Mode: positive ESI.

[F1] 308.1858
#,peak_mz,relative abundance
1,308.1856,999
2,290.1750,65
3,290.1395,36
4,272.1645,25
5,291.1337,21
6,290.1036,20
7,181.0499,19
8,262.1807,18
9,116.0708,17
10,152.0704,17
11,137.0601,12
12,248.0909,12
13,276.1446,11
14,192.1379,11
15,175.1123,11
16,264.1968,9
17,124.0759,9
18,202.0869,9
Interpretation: Tentative composition C17H26NO4+. This scan alone may not settle the call. Confidence 0.88. Elutes at 3.4 min.
Peaks:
308.1856: C17H26NO4+ (precursor)
290.1750: C17H24NO3+ (loss of H2O)
272.1645: C17H22NO2+ (loss of 2 H2O)
264.1968: C16H26NO2+ (loss of CO2)
262.1807: C16H24NO2+ (loss of CH2O2)
192.1379: C12H18NO+
181.0499: C9H9O4+
175.1123: C12H15O+
152.0704: C8H10NO2+
137.0601: C8H9O2+
124.0759: C7H10NO+
116.0708: C5H10NO2+
Chance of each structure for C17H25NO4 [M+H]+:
0.11 CCOC(=O)CNCCC(=O)c1ccc(OCC(C)C)cc1
0.89 other

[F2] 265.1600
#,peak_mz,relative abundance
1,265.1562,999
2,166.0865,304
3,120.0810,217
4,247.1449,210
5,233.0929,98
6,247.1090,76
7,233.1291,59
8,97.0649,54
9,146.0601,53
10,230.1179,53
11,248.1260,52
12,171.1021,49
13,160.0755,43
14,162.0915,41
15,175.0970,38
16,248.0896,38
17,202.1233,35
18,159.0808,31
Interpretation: No confident match or formula. Elutes at 3.4 min.

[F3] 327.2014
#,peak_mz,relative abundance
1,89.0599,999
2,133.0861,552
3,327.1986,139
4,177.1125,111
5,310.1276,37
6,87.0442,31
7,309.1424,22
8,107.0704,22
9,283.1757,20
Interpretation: Tentatively heptaethylene glycol, OCCOCCOCCOCCOCCOCCOCCO or a related isomer (C14H30O8, [M+H]+). Confidence 0.69. Elutes at 3.2 min.
Peaks:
327.1986: C14H31O8+ (precursor)
177.1125: C8H17O4+
133.0861: C6H13O3+
89.0599: C4H9O2+
Chance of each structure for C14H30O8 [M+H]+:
0.14 heptaethylene glycol, OCCOCCOCCOCCOCCOCCOCCO
0.86 other

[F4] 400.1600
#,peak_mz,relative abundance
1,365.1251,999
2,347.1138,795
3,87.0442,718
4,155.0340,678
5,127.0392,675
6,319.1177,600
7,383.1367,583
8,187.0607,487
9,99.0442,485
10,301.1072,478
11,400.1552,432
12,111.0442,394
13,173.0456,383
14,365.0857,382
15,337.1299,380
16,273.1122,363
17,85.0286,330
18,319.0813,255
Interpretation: Ion C18H26NO9+, likely [M+NH4]+ of C18H22O9; structure open. Confidence 0.97. Elutes at 3.2 min.
Peaks:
347.1138: C18H19O7+ (loss of 2 H2O + NH3)
319.1177: C17H19O6+ (loss of CH7NO3)
319.0813: C16H15O7+ (loss of C2H11NO2)
301.1072: C17H17O5+ (loss of CH9NO4)
273.1122: C16H17O4+
187.0607: C8H11O5+
173.0456: C7H9O5+
155.0340: C7H7O4+
127.0392: C6H7O3+
111.0442: C6H7O2+
99.0442: C5H7O2+
87.0442: C4H7O2+
85.0286: C4H5O2+

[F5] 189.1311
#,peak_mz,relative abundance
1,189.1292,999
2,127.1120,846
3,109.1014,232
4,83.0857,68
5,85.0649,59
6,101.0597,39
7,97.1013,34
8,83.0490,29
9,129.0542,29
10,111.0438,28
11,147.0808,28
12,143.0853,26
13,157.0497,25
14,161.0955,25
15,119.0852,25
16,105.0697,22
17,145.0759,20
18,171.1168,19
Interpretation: Ranked ion formulas (unconfirmed): C10H21OS+ (score 0.85, explains 54%). The first would be C10H20OS as [M+H]+. Assuming C10H21OS+: main product ions: 127.1120 C8H15O+, 109.1014 C8H13+, 97.1013 C7H13+, 85.0649 C5H9O+, 83.0857 C6H11+. Elutes at 3.3 min.

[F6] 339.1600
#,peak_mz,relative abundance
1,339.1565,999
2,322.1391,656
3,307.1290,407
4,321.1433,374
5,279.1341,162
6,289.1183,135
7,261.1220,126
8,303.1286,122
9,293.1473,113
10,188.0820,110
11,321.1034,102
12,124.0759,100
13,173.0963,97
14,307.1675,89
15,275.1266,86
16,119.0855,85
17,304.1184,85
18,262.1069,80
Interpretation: Probably not a sample metabolite as such: calcium adduct ion, CaC15H27N2O4+. Confidence 0.58. Elutes at 3.5 min.

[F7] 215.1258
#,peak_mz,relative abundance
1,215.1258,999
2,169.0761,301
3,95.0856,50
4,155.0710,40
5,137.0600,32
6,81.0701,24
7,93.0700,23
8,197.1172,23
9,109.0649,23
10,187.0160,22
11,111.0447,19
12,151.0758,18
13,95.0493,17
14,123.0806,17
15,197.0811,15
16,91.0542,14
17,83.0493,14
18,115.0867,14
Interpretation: Ion formula C9H20NaO4+; adduct and structure open. Another ion of the same compound would help confirm this. Elutes at 3.3 min.

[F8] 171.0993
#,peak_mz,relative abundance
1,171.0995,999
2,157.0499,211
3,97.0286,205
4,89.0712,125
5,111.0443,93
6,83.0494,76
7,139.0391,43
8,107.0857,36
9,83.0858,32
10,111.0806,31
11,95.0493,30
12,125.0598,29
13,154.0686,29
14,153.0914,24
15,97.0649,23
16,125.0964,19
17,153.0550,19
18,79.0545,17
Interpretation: Ion formula C7H16NaO3+; adduct and structure open. Another ion of the same compound would help confirm this. Elutes at 3.2 min.

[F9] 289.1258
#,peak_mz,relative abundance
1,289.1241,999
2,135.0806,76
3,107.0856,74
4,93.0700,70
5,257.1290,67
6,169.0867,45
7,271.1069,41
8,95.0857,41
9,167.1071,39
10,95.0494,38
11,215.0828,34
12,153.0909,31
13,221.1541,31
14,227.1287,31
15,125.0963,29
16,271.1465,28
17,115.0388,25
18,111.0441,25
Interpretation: Fragments with one fitting formula: 135.0806 C9H11O+, 125.0963 C8H13O+, 111.0441 C6H7O2+, 107.0856 C8H11+, 95.0857 C7H11+, 95.0494 C6H7O+, 93.0700 C7H9+. Ranked ion formulas (unconfirmed): C17H21O2S+ (score 0.12, explains 57%); C11H22NaO7+ (score 0.09, explains 61%). Elutes at 3.4 min.

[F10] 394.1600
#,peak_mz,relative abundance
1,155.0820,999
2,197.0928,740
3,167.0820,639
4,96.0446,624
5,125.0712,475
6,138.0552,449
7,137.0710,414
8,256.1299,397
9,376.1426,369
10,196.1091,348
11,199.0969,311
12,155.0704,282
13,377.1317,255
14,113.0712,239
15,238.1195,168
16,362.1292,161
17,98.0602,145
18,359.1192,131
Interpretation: Tentative composition C18H24N3O7+. Confidence 0.60. Elutes at 3.3 min.
Peaks:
256.1299: C11H18N3O4+
238.1195: C11H16N3O3+
199.0969: C10H15O4+
197.0928: C9H13N2O3+
196.1091: C9H14N3O2+
167.0820: C8H11N2O2+
155.0820: C7H11N2O2+
155.0704: C8H11O3+
138.0552: C7H8NO2+
137.0710: C7H9N2O+
125.0712: C6H9N2O+
113.0712: C5H9N2O+
98.0602: C5H8NO+
96.0446: C5H6NO+

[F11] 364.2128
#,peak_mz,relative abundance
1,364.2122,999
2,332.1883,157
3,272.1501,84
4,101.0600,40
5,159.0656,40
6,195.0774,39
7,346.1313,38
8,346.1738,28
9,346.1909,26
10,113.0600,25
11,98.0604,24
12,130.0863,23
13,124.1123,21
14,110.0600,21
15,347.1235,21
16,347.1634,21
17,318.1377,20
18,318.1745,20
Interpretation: Tentative composition C20H30NO5+. This scan alone may not settle the call. Elutes at 3.5 min.

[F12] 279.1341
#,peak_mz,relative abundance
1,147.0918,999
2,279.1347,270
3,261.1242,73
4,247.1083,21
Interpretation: Likely alpha-ribazole, Cc1cc2ncn(C3OC(CO)C(O)C3O)c2cc1C (C14H18N2O4, [M+H]+). Class: Nucleoside and nucleotide analogues. Confidence 0.81. Elutes at 3.2 min.
Peaks:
279.1347: C14H19N2O4+ (precursor)
261.1242: C14H17N2O3+ (loss of H2O)
147.0918: C9H11N2+ (piece *n1cnc2cc(C)c(C)cc21)
Chance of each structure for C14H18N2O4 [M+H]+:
0.81 alpha-ribazole, Cc1cc2ncn(C3OC(CO)C(O)C3O)c2cc1C
0.19 other

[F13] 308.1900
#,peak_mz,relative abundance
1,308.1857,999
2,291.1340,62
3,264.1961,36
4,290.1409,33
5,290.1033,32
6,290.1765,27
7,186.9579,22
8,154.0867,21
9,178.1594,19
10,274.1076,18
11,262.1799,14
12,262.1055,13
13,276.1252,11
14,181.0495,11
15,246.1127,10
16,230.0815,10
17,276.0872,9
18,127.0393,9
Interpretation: No confident match or formula. Elutes at 3.2 min.

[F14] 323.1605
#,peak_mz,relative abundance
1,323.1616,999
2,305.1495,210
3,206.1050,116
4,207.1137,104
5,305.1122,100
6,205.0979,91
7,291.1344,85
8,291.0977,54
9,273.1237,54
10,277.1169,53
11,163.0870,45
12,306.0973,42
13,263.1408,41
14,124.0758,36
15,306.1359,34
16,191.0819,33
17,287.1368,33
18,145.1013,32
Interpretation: Tentative composition C16H23N2O5+. Confidence 0.88. Elutes at 3.2 min.
Peaks:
323.1616: C16H23N2O5+ (precursor)
305.1495: C16H21N2O4+ (loss of H2O)
291.1344: C15H19N2O4+ (loss of CH4O)
273.1237: C15H17N2O3+ (loss of CH6O2)
207.1137: C11H15N2O2+
206.1050: C11H14N2O2+•
205.0979: C11H13N2O2+
191.0819: C10H11N2O2+
163.0870: C9H11N2O+
145.1013: C11H13+
124.0758: C7H10NO+

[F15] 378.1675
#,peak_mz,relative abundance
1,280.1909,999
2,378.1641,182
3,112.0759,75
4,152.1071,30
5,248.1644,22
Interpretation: Neutral losses: H3PO4 to 280.1909. Fragments with one fitting formula: 112.0759 C6H10NO+. Ranked ion formulas (unconfirmed): C16H29NO7P+ (score 0.09, explains 88%). Elutes at 3.4 min.

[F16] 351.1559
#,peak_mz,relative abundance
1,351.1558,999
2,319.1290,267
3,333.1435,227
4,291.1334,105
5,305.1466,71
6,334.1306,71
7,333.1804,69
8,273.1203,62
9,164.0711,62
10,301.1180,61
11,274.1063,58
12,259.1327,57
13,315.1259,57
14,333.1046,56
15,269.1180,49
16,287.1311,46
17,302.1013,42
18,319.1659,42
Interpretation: Ion formula C17H23N2O6+; adduct and structure open. This scan alone may not settle the call. Confidence 0.95. Elutes at 3.5 min.
Peaks:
351.1558: C17H23N2O6+ (precursor)
319.1290: C16H19N2O5+ (loss of CH4O)
301.1180: C16H17N2O4+ (loss of CH6O2)
291.1334: C15H19N2O4+ (loss of C2H4O2)
273.1203: C12H19NO6+•
259.1327: C16H19O3+ (loss of CH4N2O3)
164.0711: C9H10NO2+

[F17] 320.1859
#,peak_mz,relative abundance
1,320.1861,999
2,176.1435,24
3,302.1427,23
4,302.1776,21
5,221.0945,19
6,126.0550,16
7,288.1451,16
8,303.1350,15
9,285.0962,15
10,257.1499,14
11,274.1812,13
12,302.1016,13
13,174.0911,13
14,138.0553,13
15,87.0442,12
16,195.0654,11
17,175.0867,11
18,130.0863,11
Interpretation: Tentative composition C18H26NO4+. Elutes at 3.2 min.

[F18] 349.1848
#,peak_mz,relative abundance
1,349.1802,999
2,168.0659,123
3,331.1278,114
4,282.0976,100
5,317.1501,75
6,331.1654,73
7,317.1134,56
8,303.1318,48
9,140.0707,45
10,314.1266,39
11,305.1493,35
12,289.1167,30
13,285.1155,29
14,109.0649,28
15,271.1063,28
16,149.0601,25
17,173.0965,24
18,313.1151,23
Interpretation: Fragments with one fitting formula: 168.0659 C8H10NO3+, 140.0707 C7H10NO2+, 109.0649 C7H9O+. Elutes at 3.3 min.

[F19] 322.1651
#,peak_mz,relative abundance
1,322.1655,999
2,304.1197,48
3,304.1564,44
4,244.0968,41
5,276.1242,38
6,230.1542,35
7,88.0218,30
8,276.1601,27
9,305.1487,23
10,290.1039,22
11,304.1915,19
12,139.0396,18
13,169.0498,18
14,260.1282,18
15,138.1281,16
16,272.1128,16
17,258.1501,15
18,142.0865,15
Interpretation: Ion C17H24NO5+, likely [M+H]+ of C17H23NO5; structure open. Confidence 0.86. Elutes at 3.3 min.
Peaks:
322.1655: C17H24NO5+ (precursor)
276.1601: C16H22NO3+ (loss of CH2O2)
276.1242: C15H18NO4+ (loss of C2H6O)
260.1282: C15H18NO3+ (loss of C2H6O2)
244.0968: C14H14NO3+ (loss of C3H10O2)
230.1542: C15H20NO+ (loss of C2H4O4)
169.0498: C8H9O4+
142.0865: C7H12NO2+
139.0396: C7H7O3+
138.1281: C9H16N+

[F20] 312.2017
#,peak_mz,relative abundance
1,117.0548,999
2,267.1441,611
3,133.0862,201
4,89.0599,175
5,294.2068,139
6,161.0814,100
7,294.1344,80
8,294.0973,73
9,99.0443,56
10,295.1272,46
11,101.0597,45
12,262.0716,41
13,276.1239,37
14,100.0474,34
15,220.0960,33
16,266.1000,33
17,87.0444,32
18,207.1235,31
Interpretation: Ion C13H30NO7+, likely [M+NH4]+ of C13H26O7; structure open. Confidence 0.76. Elutes at 3.3 min.
Peaks:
267.1441: C11H23O7+ (loss of C2H7N)
161.0814: C7H13O4+
133.0862: C6H13O3+
117.0548: C5H9O3+
101.0597: C5H9O2+
99.0443: C5H7O2+
89.0599: C4H9O2+

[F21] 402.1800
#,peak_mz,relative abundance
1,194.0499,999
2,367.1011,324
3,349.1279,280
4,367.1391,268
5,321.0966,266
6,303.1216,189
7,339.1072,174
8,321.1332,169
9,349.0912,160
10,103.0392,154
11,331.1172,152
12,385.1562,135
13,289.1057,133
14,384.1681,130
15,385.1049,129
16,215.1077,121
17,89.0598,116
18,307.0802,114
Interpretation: Probably not a sample metabolite as such: calcium adduct ion, CaC17H32NO7+. This scan alone may not settle the call. Confidence 0.84. Elutes at 3.5 min.

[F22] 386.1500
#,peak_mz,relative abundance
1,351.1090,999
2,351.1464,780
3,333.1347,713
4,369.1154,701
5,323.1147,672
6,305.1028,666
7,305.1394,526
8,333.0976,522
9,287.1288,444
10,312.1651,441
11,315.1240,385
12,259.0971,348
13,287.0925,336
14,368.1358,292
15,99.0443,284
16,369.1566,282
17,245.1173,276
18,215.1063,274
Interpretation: Probably not a sample metabolite as such: calcium adduct ion, CaC16H28NO7+. Confidence 0.64. Elutes at 3.5 min.

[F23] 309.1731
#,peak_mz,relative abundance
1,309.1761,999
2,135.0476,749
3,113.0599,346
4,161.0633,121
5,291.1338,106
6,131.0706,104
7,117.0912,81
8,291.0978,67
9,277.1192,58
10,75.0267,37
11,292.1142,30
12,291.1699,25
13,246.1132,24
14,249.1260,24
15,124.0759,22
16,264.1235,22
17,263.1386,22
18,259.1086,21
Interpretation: Ranked ion formulas (unconfirmed): C14H29O5S+ (score 0.58, explains 54%). The first would be C14H28O5S as [M+H]+. Assuming C14H29O5S+: assigned ions: 161.0633 C7H13O2S+, 135.0476 C5H11O2S+, 131.0706 C6H11O3+, 117.0912 C6H13O2+, 113.0599 C6H9O2+, 75.0267 C3H7S+. Elutes at 3.2 min.

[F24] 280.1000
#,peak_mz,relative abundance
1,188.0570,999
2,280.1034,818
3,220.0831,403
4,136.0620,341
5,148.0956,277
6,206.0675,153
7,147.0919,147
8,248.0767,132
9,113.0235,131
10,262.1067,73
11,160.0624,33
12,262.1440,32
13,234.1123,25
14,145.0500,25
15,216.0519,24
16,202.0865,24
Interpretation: Fragments with one fitting formula: 136.0620 C5H6N5+, 113.0235 C5H5O3+. Elutes at 3.2 min.

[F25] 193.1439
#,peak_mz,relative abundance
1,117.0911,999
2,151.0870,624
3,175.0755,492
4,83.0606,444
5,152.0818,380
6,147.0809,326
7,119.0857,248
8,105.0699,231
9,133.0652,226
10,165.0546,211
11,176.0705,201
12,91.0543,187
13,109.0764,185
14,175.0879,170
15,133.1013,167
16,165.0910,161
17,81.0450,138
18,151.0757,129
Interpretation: Ion C9H21O4+, likely [M+H]+ of C9H20O4; structure open. Elutes at 3.5 min.

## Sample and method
Source given for the study: environmental samples
Acquired on: Q Exactive
Study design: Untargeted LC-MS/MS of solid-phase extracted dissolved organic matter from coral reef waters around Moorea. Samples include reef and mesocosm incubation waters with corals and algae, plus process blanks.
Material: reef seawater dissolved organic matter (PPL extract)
Extract: solid-phase extraction (PPL)
Setting: coral reef, Moorea
Data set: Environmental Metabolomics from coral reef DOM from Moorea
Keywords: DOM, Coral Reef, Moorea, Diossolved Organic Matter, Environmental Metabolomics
